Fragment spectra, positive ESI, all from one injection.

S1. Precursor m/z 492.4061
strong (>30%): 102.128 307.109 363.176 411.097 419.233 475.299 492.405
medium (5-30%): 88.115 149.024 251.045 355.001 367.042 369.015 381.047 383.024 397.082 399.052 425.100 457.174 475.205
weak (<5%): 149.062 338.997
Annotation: Best ion formula, uncertain: C30H54NO4+. The call may need more than this one scan. Some main peaks are unassigned, so the spectrum may be mixed. tR 6.8 min.

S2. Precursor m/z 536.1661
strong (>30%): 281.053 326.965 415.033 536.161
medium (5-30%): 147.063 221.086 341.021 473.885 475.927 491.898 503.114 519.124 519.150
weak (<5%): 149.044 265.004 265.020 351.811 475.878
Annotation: Reads as siloxane background ion. Confidence 0.95. tR 6.9 min.

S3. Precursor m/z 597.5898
strong (>30%): 264.268 [C18H34N+] 534.522 [C35H68NO2+ loss of C2H9NO] 552.536 [C35H70NO3+ loss of C2H7N]
medium (5-30%): 282.281 [C18H36NO+] 516.516 [C35H66NO+ loss of C2H11NO2]
weak (<5%): 252.269 [C17H34N+] 597.597 [C37H77N2O3+ (precursor)]
Annotation: Likely the lipid Cer 37:1;O2 (C37H73NO3, [M+NH4]+). Confidence 0.81. tR 7.1 min.

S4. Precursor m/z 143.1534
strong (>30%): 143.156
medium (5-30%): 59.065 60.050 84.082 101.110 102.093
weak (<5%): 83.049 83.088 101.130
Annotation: Best ion formula, uncertain: C8H19N2+. A better scan would help confirm this. tR 7.4 min.

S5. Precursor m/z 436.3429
strong (>30%): 149.024 [C8H5O3+] 419.307 436.347 [C26H46NO4+ (precursor)]
medium (5-30%): 391.271
weak (<5%): 71.089
Annotation: C26H46NO4+; most likely C26H42O4 as [M+NH4]+. No structure assigned. Likely class: Benzene and substituted derivatives. Confidence 0.80. tR 7.4 min.

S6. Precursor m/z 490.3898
strong (>30%): 100.113 [C6H14N+] 490.387 [C30H52NO4+ (precursor)]
medium (5-30%): 83.087 [C6H11+] 88.114 455.248
weak (<5%): 100.077 371.216
Annotation: C30H52NO4+; most likely C30H51NO4 as [M+H]+. No structure assigned. Confidence 0.84. tR 7.4 min.

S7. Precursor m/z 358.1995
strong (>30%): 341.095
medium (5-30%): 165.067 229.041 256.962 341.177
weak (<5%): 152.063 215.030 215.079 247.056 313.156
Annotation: Best ion formula, uncertain: C21H28NO4+. The call may need more than this one scan. Some main peaks are unassigned, so the spectrum may be mixed. tR 7.5 min.

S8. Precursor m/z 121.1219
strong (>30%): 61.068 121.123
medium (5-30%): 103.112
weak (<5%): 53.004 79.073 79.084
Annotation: Best ion formula, uncertain: C6H17O2+. Some main peaks are unassigned, so the spectrum may be mixed. tR 7.5 min.

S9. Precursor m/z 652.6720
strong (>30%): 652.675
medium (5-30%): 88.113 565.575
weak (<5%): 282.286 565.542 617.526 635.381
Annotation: Ranked ion formulas (unconfirmed): C46H86N+ (66% of fragment height). Low-mass fragments fit 88.113 C5H14N+. tR 7.7 min.

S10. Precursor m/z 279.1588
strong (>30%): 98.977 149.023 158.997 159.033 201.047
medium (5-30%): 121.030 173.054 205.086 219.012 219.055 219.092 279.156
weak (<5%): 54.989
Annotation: Likely calcium adduct ion: CaC10H27N2O4+. Confidence 0.73. tR 7.7 min.

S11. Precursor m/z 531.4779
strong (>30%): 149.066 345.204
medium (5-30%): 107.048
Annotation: Composition C35H63O3+; not identified further. A better scan would help confirm this. tR 8.2 min.

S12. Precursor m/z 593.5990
strong (>30%): 310.309 [C20H40NO+] 593.597 [C38H77N2O2+ (precursor)]
medium (5-30%): 309.330 [C20H41N2+] 327.335 [C20H43N2O+]
weak (<5%): 281.292 309.315 [C21H41O+] 327.348
Annotation: [M+H]+ of C38H76N2O2; probably CCCCCCCCCCCCCCCCCC(=O)NCCNC(=O)CCCCCCCCCCCCCCCCC or a near isomer. Confidence 0.74. tR 8.2 min.
Ranked candidates for C38H76N2O2 [M+H]+: CCCCCCCCCCCCCCCCCC(=O)NCCNC(=O)CCCCCCCCCCCCCCCCC (0.74); something else (0.26)

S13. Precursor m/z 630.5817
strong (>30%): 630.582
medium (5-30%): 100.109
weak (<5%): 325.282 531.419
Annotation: Composition C39H77NNaO3+; not identified further. Another ion of the same compound would help confirm this. tR 8.2 min.

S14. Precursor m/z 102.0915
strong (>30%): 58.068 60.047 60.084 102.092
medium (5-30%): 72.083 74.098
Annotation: Best ion formula, uncertain: C5H12NO+. tR 9.4 min.

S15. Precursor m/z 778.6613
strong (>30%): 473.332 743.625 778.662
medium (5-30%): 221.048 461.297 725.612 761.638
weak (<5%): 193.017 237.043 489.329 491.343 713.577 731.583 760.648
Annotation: Neutral losses: NH3 to 761.638, H2O + NH3 to 743.625. tR 9.7 min.

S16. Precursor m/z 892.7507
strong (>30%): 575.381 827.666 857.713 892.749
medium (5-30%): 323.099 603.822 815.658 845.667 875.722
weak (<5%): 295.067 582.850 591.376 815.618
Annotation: Best ion formula, uncertain: C58H99O6+. What was isolated is the M+1 isotope of that ion. tR 10.1 min.

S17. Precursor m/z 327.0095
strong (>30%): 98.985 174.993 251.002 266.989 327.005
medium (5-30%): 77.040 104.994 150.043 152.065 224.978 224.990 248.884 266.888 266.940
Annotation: Composition C9H19Cl3O4P+; not identified further. tR 10.8 min.

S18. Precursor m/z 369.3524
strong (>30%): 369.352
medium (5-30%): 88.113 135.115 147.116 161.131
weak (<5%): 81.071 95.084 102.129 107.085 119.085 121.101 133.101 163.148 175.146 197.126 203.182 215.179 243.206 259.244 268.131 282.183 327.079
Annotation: Low-mass fragments fit 102.129 C6H16N+, 88.113 C5H14N+, 81.071 C6H9+. tR 11.3 min.

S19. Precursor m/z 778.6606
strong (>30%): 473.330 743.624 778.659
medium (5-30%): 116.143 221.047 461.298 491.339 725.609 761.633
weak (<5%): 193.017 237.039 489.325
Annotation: Neutral losses: NH3 to 761.633, H2O + NH3 to 743.624. Low-mass fragments fit 116.143 C7H18N+. tR 11.7 min.

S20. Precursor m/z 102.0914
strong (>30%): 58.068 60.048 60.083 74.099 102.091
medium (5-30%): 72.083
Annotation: Best ion formula, uncertain: C5H12NO+. tR 11.8 min.

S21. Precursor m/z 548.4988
strong (>30%): 149.060 [C9H9O2+] 419.354 [C27H47O3+] 475.414 [C31H55O3+ loss of C4H11N] 531.477 [C35H63O3+ loss of NH3] 548.505 [C35H66NO3+ (precursor)]
medium (5-30%): 88.114 107.051 [C7H7O+] 163.111 [C11H15O+] 167.070 [C9H11O3+] 387.199 488.236 489.249 531.410
weak (<5%): 133.085 219.177 468.383 473.897 488.202
Annotation: [M+NH4]+ of C35H62O3; probably Irganox 1076, CCCCCCCCCCCCCCCCCCOC(=O)CCc1cc(C(C)(C)C)c(O)c(C(C)(C)C)c1 or a near isomer. Confidence 0.86. tR 12.2 min.
Ranked candidates for C35H62O3 [M+NH4]+: Irganox 1076, CCCCCCCCCCCCCCCCCCOC(=O)CCc1cc(C(C)(C)C)c(O)c(C(C)(C)C)c1 (0.38); octadecyl 3-(2,3-ditert-butyl-4-hydroxyphenyl)propanoate, CCCCCCCCCCCCCCCCCCOC(=O)CCc1ccc(O)c(C(C)(C)C)c1C(C)(C)C (0.03); something else (0.59)

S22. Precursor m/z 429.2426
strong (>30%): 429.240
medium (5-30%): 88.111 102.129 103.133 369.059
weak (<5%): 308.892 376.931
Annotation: Low-mass fragments fit 102.129 C6H16N+, 88.111 C5H14N+. tR 12.2 min.

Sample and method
Run type: standard
Material: lipid standards
Method: positive ion mode
Data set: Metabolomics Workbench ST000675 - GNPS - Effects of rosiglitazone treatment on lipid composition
